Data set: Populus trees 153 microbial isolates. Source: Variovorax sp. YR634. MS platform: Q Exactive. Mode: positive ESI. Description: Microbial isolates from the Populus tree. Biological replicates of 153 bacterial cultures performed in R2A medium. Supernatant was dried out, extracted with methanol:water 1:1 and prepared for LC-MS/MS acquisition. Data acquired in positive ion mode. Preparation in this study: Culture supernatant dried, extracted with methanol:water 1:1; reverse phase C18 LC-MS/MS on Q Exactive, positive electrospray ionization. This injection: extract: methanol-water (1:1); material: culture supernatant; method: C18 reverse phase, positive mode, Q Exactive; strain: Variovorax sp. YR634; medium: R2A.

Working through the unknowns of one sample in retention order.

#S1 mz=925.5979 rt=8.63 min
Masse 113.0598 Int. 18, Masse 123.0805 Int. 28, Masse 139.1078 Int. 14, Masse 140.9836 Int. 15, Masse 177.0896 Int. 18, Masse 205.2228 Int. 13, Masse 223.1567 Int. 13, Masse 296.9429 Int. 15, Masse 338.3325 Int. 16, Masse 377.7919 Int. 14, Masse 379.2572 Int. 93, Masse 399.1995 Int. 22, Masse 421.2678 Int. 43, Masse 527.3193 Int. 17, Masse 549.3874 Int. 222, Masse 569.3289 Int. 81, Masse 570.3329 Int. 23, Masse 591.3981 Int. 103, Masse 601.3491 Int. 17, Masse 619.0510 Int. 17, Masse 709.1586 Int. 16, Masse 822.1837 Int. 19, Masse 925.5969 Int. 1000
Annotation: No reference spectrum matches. Formula: undetermined. Low-mass fragments fit 123.0805 C8H11O+, 113.0598 C6H9O2+.

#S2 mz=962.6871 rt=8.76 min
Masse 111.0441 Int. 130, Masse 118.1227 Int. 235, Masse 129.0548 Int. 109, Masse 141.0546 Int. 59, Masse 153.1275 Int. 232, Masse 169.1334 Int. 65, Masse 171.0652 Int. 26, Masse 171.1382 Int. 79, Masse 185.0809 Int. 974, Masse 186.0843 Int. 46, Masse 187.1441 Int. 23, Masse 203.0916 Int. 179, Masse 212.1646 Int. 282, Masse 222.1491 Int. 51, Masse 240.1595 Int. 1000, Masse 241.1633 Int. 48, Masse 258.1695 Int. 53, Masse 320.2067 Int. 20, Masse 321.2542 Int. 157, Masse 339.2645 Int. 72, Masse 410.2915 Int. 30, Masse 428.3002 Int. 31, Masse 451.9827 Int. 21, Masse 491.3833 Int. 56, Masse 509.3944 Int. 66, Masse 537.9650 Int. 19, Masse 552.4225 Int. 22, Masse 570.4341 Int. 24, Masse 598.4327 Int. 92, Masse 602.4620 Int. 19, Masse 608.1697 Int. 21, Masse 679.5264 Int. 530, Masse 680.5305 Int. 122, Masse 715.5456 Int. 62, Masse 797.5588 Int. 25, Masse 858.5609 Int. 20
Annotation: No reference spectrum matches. Formula: undetermined. Low-mass fragments fit 171.1382 C10H19O2+, 169.1334 C9H17N2O+, 153.1275 C10H17O+, 141.0546 C7H9O3+, 129.0548 C6H9O3+, 118.1227 C6H16NO+, 111.0441 C6H7O2+.

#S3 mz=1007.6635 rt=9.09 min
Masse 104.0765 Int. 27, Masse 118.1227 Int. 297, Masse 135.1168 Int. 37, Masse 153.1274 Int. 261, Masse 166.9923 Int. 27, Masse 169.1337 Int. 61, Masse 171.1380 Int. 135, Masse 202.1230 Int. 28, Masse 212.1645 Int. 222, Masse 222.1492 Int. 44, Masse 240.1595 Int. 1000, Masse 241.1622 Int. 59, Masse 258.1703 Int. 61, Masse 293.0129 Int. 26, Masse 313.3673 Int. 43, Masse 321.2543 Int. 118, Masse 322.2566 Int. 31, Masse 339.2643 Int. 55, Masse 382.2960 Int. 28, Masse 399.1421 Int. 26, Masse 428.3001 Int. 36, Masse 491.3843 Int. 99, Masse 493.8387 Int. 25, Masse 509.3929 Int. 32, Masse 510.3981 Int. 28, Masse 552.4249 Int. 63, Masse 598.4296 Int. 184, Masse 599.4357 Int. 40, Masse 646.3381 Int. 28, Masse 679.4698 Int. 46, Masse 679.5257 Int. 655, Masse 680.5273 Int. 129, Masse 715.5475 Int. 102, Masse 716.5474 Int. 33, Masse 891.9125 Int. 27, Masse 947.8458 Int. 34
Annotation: Tentatively CCCCCCCC(CC(=O)NC(CO)C(=O)NC(CO)CC(C)C)OC(=O)CC(CCCCCCC)OC(=O)CC(CCCCCCC)OC1OC(C)C(O)C(OC2OC(C)C(O)C(O)C2O)C1O or a related isomer (C51H94N2O17, [M+H]+). Class: Fatty Acyls. Estimated probability 0.52.
Structure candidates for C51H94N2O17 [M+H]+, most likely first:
- CCCCCCCC(CC(=O)NC(CO)C(=O)NC(CO)CC(C)C)OC(=O)CC(CCCCCCC)OC(=O)CC(CCCCCCC)OC1OC(C)C(O)C(OC2OC(C)C(O)C(O)C2O)C1O: 0.19
- other: 0.81
Assigned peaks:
- m/z 118.1227 C6H16NO+
- m/z 153.1274 C10H17O+
- m/z 169.1337 C9H17N2O+
- m/z 171.1380 C10H19O2+
- m/z 212.1645 C12H22NO2+
- m/z 222.1492 C13H20NO2+
- m/z 240.1595 C13H22NO3+
- m/z 258.1703 C13H24NO4+
- m/z 321.2543 C19H33N2O2+
- m/z 339.2643 C19H35N2O3+
- m/z 491.3843 C29H51N2O4+
- m/z 679.5257 C39H71N2O7+
- m/z 715.5475 C39H75N2O9+
